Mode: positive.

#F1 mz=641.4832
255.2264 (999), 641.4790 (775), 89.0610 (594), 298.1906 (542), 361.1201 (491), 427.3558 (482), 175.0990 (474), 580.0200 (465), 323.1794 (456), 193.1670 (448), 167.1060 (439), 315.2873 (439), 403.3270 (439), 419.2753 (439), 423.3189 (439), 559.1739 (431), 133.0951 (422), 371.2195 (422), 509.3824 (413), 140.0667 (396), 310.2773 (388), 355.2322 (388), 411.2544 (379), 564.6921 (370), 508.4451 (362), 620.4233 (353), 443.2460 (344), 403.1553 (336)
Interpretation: Ion formula probably C33H69O11+. A better scan would help confirm this. Much of the strong signal is not assigned to this ion. RT = 431 s

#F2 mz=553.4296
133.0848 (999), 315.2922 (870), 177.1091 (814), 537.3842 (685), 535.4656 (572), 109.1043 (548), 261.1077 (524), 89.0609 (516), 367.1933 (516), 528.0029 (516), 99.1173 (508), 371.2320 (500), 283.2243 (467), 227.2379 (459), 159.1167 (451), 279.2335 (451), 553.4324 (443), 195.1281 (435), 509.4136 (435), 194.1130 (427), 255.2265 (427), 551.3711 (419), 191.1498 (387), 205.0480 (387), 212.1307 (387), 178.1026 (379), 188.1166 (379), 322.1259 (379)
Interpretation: Ion formula probably C29H61O9+. A better scan would help confirm this. Much of the strong signal is not assigned to this ion. RT = 432 s

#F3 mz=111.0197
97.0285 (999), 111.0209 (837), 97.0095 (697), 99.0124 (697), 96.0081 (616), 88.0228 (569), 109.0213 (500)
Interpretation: Ion formula probably C2H8O3P+. A better scan would help confirm this. Much of the strong signal is not assigned to this ion. RT = 432 s

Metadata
Source: Homo sapiens
MS platform: maXis
Time: week 9
Method: C18 positive ESI, maXis Q-TOF
Treatment: personal products resumed
Clinical group: healthy
Material: skin swab, Foot
Data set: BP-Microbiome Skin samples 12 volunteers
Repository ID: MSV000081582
